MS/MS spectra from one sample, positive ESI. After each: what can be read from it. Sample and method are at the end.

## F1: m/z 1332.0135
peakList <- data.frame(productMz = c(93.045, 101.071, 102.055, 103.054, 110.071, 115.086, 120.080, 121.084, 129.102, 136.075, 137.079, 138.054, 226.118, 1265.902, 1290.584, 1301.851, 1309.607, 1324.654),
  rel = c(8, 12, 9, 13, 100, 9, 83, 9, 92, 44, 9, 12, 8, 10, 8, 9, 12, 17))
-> By mass alone: 138.054 C7H8NO2+, 136.075 C8H10NO+, 129.102 C6H13N2O+, 120.080 C8H10N+, 115.086 C5H11N2O+, 110.071 C5H8N3+, 103.054 C8H7+, 102.055 C4H8NO2+, 101.071 C4H9N2O+, 93.045 C5H5N2+. Often a marker: 136.075 (tyrosine immonium), 120.080 (phenylalanine immonium), 110.071 (histidine immonium); isomers are possible. No formula scored well. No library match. RT 2.8 min.

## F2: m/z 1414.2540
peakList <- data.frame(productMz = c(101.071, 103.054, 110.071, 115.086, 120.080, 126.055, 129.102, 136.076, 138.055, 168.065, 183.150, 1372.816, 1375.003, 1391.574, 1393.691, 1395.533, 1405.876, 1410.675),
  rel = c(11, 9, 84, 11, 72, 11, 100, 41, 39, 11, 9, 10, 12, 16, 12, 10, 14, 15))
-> By mass alone: 138.055 C7H8NO2+, 136.076 C8H10NO+, 129.102 C6H13N2O+, 126.055 C6H8NO2+, 120.080 C8H10N+, 115.086 C5H11N2O+, 110.071 C5H8N3+, 103.054 C8H7+, 101.071 C4H9N2O+. Often a marker: 136.076 (tyrosine immonium), 120.080 (phenylalanine immonium), 110.071 (histidine immonium); isomers are possible. No formula scored well. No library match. RT 2.8 min.

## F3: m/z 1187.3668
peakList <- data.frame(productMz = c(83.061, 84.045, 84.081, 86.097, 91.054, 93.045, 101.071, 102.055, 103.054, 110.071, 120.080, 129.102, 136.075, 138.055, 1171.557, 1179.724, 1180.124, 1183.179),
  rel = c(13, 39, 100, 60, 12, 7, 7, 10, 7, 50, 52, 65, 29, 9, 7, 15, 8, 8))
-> By mass alone: 138.055 C7H8NO2+, 136.075 C8H10NO+, 129.102 C6H13N2O+, 120.080 C8H10N+, 110.071 C5H8N3+, 103.054 C8H7+, 102.055 C4H8NO2+, 101.071 C4H9N2O+, 93.045 C5H5N2+, 91.054 C7H7+, 86.097 C5H12N+, 84.081 C5H10N+, 84.045 C4H6NO+, 83.061 C4H7N2+. Often a marker: 136.075 (tyrosine immonium), 120.080 (phenylalanine immonium), 110.071 (histidine immonium); isomers are possible. No formula scored well. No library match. RT 2.8 min.

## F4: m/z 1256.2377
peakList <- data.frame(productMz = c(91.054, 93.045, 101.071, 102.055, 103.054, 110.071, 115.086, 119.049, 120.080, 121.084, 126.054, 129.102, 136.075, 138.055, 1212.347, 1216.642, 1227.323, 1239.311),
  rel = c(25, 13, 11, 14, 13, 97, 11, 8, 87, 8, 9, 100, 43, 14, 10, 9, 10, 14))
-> By mass alone: 138.055 C7H8NO2+, 136.075 C8H10NO+, 129.102 C6H13N2O+, 126.054 C6H8NO2+, 120.080 C8H10N+, 115.086 C5H11N2O+, 110.071 C5H8N3+, 103.054 C8H7+, 102.055 C4H8NO2+, 101.071 C4H9N2O+, 93.045 C5H5N2+, 91.054 C7H7+. Often a marker: 136.075 (tyrosine immonium), 120.080 (phenylalanine immonium), 110.071 (histidine immonium); isomers are possible. No formula scored well. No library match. RT 2.8 min.

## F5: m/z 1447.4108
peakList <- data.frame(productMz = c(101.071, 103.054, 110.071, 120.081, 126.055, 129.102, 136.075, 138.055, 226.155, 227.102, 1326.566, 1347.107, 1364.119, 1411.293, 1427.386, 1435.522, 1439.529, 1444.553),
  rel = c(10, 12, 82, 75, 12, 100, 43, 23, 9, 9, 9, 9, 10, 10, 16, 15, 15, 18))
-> By mass alone: 138.055 C7H8NO2+, 136.075 C8H10NO+, 129.102 C6H13N2O+, 126.055 C6H8NO2+, 120.081 C8H10N+, 110.071 C5H8N3+, 103.054 C8H7+, 101.071 C4H9N2O+. Often a marker: 136.075 (tyrosine immonium), 120.081 (phenylalanine immonium), 110.071 (histidine immonium); isomers are possible. No formula scored well. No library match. RT 2.8 min.

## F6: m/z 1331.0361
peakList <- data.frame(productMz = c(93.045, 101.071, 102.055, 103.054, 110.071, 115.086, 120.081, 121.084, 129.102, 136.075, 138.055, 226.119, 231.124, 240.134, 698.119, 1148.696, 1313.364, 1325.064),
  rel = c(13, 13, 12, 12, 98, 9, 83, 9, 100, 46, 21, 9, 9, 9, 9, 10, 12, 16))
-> By mass alone: 138.055 C7H8NO2+, 136.075 C8H10NO+, 129.102 C6H13N2O+, 120.081 C8H10N+, 115.086 C5H11N2O+, 110.071 C5H8N3+, 103.054 C8H7+, 102.055 C4H8NO2+, 101.071 C4H9N2O+, 93.045 C5H5N2+. Often a marker: 136.075 (tyrosine immonium), 120.081 (phenylalanine immonium), 110.071 (histidine immonium); isomers are possible. No formula scored well. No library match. RT 2.8 min.

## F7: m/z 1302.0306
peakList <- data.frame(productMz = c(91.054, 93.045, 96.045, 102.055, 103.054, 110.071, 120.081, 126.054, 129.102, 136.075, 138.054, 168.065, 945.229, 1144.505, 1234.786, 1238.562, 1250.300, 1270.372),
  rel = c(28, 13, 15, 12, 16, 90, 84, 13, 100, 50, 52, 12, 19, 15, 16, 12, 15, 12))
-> By mass alone: 168.065 C8H10NO3+, 138.054 C7H8NO2+, 136.075 C8H10NO+, 129.102 C6H13N2O+, 120.081 C8H10N+, 110.071 C5H8N3+, 103.054 C8H7+, 102.055 C4H8NO2+, 96.045 C5H6NO+, 93.045 C5H5N2+, 91.054 C7H7+. Often a marker: 136.075 (tyrosine immonium), 120.081 (phenylalanine immonium), 110.071 (histidine immonium); isomers are possible. No formula scored well. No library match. RT 2.9 min.

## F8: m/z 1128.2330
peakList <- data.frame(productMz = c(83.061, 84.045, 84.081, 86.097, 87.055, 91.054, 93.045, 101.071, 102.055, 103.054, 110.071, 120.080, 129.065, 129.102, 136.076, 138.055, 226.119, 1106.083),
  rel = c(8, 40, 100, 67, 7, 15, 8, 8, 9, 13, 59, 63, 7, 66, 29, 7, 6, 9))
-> By mass alone: 138.055 C7H8NO2+, 136.076 C8H10NO+, 129.102 C6H13N2O+, 129.065 C5H9N2O2+, 120.080 C8H10N+, 110.071 C5H8N3+, 103.054 C8H7+, 102.055 C4H8NO2+, 101.071 C4H9N2O+, 93.045 C5H5N2+, 91.054 C7H7+, 87.055 C3H7N2O+, 86.097 C5H12N+, 84.081 C5H10N+, 84.045 C4H6NO+, 83.061 C4H7N2+. Often a marker: 136.076 (tyrosine immonium), 120.080 (phenylalanine immonium), 110.071 (histidine immonium); isomers are possible. No formula scored well. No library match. RT 2.9 min.

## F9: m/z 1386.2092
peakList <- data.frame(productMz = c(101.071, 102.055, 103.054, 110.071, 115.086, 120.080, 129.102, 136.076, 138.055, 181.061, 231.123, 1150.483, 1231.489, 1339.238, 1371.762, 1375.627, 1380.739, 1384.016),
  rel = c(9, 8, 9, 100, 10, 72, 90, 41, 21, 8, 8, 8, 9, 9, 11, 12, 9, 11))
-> By mass alone: 138.055 C7H8NO2+, 136.076 C8H10NO+, 129.102 C6H13N2O+, 120.080 C8H10N+, 115.086 C5H11N2O+, 110.071 C5H8N3+, 103.054 C8H7+, 102.055 C4H8NO2+, 101.071 C4H9N2O+. Often a marker: 136.076 (tyrosine immonium), 120.080 (phenylalanine immonium), 110.071 (histidine immonium); isomers are possible. No formula scored well. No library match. RT 2.9 min.

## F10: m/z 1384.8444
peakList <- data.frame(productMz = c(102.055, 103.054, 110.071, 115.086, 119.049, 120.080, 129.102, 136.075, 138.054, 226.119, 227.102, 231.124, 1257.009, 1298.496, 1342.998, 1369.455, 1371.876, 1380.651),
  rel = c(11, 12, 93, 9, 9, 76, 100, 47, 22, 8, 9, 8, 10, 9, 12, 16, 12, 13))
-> By mass alone: 138.054 C7H8NO2+, 136.075 C8H10NO+, 129.102 C6H13N2O+, 120.080 C8H10N+, 115.086 C5H11N2O+, 110.071 C5H8N3+, 103.054 C8H7+, 102.055 C4H8NO2+. Often a marker: 136.075 (tyrosine immonium), 120.080 (phenylalanine immonium), 110.071 (histidine immonium); isomers are possible. No formula scored well. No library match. RT 2.9 min.

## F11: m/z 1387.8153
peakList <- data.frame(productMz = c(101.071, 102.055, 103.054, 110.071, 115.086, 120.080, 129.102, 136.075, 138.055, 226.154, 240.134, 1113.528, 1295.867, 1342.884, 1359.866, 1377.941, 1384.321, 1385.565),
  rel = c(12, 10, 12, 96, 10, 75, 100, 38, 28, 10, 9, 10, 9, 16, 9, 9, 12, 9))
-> Best ion formula, uncertain: C66H111N14O18+. Confidence 0.54. RT 2.9 min.
Peak assignments: 101.071: C4H9N2O+; 102.055: C4H8NO2+; 103.054: C8H7+; 110.071: C5H8N3+; 115.086: C5H11N2O+; 120.080: C8H10N+; 129.102: C6H13N2O+; 136.075: C8H10NO+; 138.055: C7H8NO2+; 226.154: C11H20N3O2+; 240.134: C11H18N3O3+; 1113.528: C51H75N11O17+•

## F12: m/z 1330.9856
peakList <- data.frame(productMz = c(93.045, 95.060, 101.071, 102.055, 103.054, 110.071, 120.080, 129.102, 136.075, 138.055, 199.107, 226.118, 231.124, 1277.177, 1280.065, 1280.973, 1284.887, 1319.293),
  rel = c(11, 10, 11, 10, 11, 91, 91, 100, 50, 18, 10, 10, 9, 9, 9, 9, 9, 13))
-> By mass alone: 138.055 C7H8NO2+, 136.075 C8H10NO+, 129.102 C6H13N2O+, 120.080 C8H10N+, 110.071 C5H8N3+, 103.054 C8H7+, 102.055 C4H8NO2+, 101.071 C4H9N2O+, 95.060 C5H7N2+, 93.045 C5H5N2+. Often a marker: 136.075 (tyrosine immonium), 120.080 (phenylalanine immonium), 110.071 (histidine immonium); isomers are possible. No formula scored well. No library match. RT 2.9 min.

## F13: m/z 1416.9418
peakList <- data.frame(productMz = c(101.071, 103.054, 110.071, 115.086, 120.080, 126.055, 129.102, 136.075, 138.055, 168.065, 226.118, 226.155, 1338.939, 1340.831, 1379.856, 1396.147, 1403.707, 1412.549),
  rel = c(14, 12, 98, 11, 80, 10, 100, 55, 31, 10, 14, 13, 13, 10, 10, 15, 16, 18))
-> By mass alone: 168.065 C8H10NO3+, 138.055 C7H8NO2+, 136.075 C8H10NO+, 129.102 C6H13N2O+, 126.055 C6H8NO2+, 120.080 C8H10N+, 115.086 C5H11N2O+, 110.071 C5H8N3+, 103.054 C8H7+, 101.071 C4H9N2O+. Often a marker: 136.075 (tyrosine immonium), 120.080 (phenylalanine immonium), 110.071 (histidine immonium); isomers are possible. No formula scored well. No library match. RT 2.9 min.

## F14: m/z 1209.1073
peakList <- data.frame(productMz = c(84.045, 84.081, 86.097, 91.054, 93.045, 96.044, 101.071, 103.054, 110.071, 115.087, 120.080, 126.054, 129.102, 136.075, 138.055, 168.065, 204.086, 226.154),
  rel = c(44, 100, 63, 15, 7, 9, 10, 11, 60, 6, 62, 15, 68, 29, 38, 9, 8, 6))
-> By mass alone: 168.065 C8H10NO3+, 138.055 C7H8NO2+, 136.075 C8H10NO+, 129.102 C6H13N2O+, 126.054 C6H8NO2+, 120.080 C8H10N+, 115.087 C5H11N2O+, 110.071 C5H8N3+, 103.054 C8H7+, 101.071 C4H9N2O+, 96.044 C5H6NO+, 93.045 C5H5N2+, 91.054 C7H7+, 86.097 C5H12N+, 84.081 C5H10N+, 84.045 C4H6NO+. Often a marker: 136.075 (tyrosine immonium), 120.080 (phenylalanine immonium), 110.071 (histidine immonium); isomers are possible. No formula scored well. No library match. RT 2.9 min.

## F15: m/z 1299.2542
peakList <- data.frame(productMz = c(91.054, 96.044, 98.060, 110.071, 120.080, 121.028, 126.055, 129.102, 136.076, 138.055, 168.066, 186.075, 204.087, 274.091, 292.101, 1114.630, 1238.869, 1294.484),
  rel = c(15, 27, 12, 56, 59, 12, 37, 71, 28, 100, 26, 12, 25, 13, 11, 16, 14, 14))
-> By mass alone: 168.066 C8H10NO3+, 138.055 C7H8NO2+, 136.076 C8H10NO+, 129.102 C6H13N2O+, 126.055 C6H8NO2+, 120.080 C8H10N+, 110.071 C5H8N3+, 98.060 C5H8NO+, 96.044 C5H6NO+, 91.054 C7H7+. Often a marker: 136.076 (tyrosine immonium), 120.080 (phenylalanine immonium), 110.071 (histidine immonium); isomers are possible. No formula scored well. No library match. RT 2.9 min.

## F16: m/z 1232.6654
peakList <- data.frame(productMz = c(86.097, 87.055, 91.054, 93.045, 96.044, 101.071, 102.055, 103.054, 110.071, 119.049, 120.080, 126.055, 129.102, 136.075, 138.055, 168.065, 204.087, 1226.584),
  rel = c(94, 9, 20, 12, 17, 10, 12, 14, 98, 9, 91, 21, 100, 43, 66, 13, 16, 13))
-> By mass alone: 168.065 C8H10NO3+, 138.055 C7H8NO2+, 136.075 C8H10NO+, 129.102 C6H13N2O+, 126.055 C6H8NO2+, 120.080 C8H10N+, 110.071 C5H8N3+, 103.054 C8H7+, 102.055 C4H8NO2+, 101.071 C4H9N2O+, 96.044 C5H6NO+, 93.045 C5H5N2+, 91.054 C7H7+, 87.055 C3H7N2O+, 86.097 C5H12N+. Often a marker: 136.075 (tyrosine immonium), 120.080 (phenylalanine immonium), 110.071 (histidine immonium); isomers are possible. No formula scored well. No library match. RT 2.9 min.

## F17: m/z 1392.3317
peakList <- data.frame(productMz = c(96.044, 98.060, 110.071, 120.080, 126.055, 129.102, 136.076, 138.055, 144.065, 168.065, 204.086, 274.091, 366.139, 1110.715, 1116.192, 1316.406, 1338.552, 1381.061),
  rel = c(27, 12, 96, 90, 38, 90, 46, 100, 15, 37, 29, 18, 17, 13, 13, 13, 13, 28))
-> By mass alone: 168.065 C8H10NO3+, 144.065 C6H10NO3+, 138.055 C7H8NO2+, 136.076 C8H10NO+, 129.102 C6H13N2O+, 126.055 C6H8NO2+, 120.080 C8H10N+, 110.071 C5H8N3+, 98.060 C5H8NO+, 96.044 C5H6NO+. Often a marker: 136.076 (tyrosine immonium), 120.080 (phenylalanine immonium), 110.071 (histidine immonium); isomers are possible. No formula scored well. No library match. RT 2.9 min.

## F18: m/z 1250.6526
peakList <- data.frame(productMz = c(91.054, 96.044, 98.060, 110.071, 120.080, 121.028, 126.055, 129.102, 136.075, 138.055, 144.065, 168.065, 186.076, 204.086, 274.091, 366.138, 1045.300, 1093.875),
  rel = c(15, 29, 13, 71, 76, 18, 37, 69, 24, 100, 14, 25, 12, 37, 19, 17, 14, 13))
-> By mass alone: 168.065 C8H10NO3+, 144.065 C6H10NO3+, 138.055 C7H8NO2+, 136.075 C8H10NO+, 129.102 C6H13N2O+, 126.055 C6H8NO2+, 120.080 C8H10N+, 110.071 C5H8N3+, 98.060 C5H8NO+, 96.044 C5H6NO+, 91.054 C7H7+. Often a marker: 136.075 (tyrosine immonium), 120.080 (phenylalanine immonium), 110.071 (histidine immonium); isomers are possible. No formula scored well. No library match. RT 2.9 min.

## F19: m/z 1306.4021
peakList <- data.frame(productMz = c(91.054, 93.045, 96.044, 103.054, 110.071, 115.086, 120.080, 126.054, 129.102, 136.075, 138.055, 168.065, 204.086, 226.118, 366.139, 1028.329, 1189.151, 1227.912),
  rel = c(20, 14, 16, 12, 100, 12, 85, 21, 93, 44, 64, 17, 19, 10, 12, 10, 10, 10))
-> By mass alone: 168.065 C8H10NO3+, 138.055 C7H8NO2+, 136.075 C8H10NO+, 129.102 C6H13N2O+, 126.054 C6H8NO2+, 120.080 C8H10N+, 115.086 C5H11N2O+, 110.071 C5H8N3+, 103.054 C8H7+, 96.044 C5H6NO+, 93.045 C5H5N2+, 91.054 C7H7+. Often a marker: 136.075 (tyrosine immonium), 120.080 (phenylalanine immonium), 110.071 (histidine immonium); isomers are possible. No formula scored well. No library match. RT 2.9 min.

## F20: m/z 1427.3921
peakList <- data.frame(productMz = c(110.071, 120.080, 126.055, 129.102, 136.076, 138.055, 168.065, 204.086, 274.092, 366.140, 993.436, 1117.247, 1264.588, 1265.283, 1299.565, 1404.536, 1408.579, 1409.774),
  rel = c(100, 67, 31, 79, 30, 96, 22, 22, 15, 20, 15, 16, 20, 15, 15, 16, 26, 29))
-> By mass alone: 168.065 C8H10NO3+, 138.055 C7H8NO2+, 136.076 C8H10NO+, 129.102 C6H13N2O+, 126.055 C6H8NO2+, 120.080 C8H10N+, 110.071 C5H8N3+. Often a marker: 136.076 (tyrosine immonium), 120.080 (phenylalanine immonium), 110.071 (histidine immonium); isomers are possible. No formula scored well. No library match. RT 2.9 min.

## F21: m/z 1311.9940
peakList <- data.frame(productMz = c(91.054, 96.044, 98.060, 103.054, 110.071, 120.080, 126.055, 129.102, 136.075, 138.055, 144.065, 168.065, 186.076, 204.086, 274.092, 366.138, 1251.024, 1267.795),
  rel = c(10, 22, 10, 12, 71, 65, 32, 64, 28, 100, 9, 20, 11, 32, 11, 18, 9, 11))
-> By mass alone: 168.065 C8H10NO3+, 144.065 C6H10NO3+, 138.055 C7H8NO2+, 136.075 C8H10NO+, 129.102 C6H13N2O+, 126.055 C6H8NO2+, 120.080 C8H10N+, 110.071 C5H8N3+, 103.054 C8H7+, 98.060 C5H8NO+, 96.044 C5H6NO+, 91.054 C7H7+. Often a marker: 136.075 (tyrosine immonium), 120.080 (phenylalanine immonium), 110.071 (histidine immonium); isomers are possible. No formula scored well. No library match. RT 2.9 min.

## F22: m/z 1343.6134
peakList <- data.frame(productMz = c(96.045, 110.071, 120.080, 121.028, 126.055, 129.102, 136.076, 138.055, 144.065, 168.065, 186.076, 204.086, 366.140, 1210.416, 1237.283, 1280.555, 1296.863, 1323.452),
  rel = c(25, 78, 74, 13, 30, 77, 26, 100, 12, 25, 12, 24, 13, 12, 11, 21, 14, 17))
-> By mass alone: 168.065 C8H10NO3+, 144.065 C6H10NO3+, 138.055 C7H8NO2+, 136.076 C8H10NO+, 129.102 C6H13N2O+, 126.055 C6H8NO2+, 120.080 C8H10N+, 110.071 C5H8N3+, 96.045 C5H6NO+. Often a marker: 136.076 (tyrosine immonium), 120.080 (phenylalanine immonium), 110.071 (histidine immonium); isomers are possible. No formula scored well. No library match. RT 3.0 min.

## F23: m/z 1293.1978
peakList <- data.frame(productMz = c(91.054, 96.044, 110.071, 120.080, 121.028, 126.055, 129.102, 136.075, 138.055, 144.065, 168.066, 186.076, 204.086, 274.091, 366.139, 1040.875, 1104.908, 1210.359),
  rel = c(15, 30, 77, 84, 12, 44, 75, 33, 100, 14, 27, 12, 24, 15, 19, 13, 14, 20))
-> By mass alone: 168.066 C8H10NO3+, 144.065 C6H10NO3+, 138.055 C7H8NO2+, 136.075 C8H10NO+, 129.102 C6H13N2O+, 126.055 C6H8NO2+, 120.080 C8H10N+, 110.071 C5H8N3+, 96.044 C5H6NO+, 91.054 C7H7+. Often a marker: 136.075 (tyrosine immonium), 120.080 (phenylalanine immonium), 110.071 (histidine immonium); isomers are possible. No formula scored well. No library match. RT 3.0 min.

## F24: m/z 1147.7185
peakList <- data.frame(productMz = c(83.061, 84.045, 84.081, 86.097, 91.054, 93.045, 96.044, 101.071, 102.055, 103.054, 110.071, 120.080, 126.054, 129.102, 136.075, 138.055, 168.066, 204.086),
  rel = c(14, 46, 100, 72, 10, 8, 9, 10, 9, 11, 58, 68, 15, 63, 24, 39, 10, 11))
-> By mass alone: 138.055 C7H8NO2+, 136.075 C8H10NO+, 129.102 C6H13N2O+, 126.054 C6H8NO2+, 120.080 C8H10N+, 110.071 C5H8N3+, 103.054 C8H7+, 102.055 C4H8NO2+, 101.071 C4H9N2O+, 96.044 C5H6NO+, 93.045 C5H5N2+, 91.054 C7H7+, 86.097 C5H12N+, 84.081 C5H10N+, 84.045 C4H6NO+, 83.061 C4H7N2+. Often a marker: 136.075 (tyrosine immonium), 120.080 (phenylalanine immonium), 110.071 (histidine immonium); isomers are possible. No formula scored well. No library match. RT 3.0 min.

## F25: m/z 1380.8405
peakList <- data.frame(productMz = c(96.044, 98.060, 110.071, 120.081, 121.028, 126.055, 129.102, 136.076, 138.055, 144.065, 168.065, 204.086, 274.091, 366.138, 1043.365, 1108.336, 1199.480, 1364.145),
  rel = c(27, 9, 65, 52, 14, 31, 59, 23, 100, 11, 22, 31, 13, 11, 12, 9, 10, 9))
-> By mass alone: 168.065 C8H10NO3+, 144.065 C6H10NO3+, 138.055 C7H8NO2+, 136.076 C8H10NO+, 129.102 C6H13N2O+, 126.055 C6H8NO2+, 120.081 C8H10N+, 110.071 C5H8N3+, 98.060 C5H8NO+, 96.044 C5H6NO+. Often a marker: 136.076 (tyrosine immonium), 120.081 (phenylalanine immonium), 110.071 (histidine immonium); isomers are possible. No formula scored well. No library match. RT 3.0 min.

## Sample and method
Study design: Extracts of sunitinib-resistant clear cell renal cell carcinoma cells (Caki-1-SR) were treated with single drugs or an optimized four-drug combination, and compared with untreated control cells. Lipid and drug metabolites were profiled by LC-HRMS/MS in positive mode to understand the mechanism of the combination.
Method: positive mode LC-MS, Q Exactive
Material: cancer cell extract
Run type: medium control
Title: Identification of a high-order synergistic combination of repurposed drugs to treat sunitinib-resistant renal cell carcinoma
Tags: cancer cells
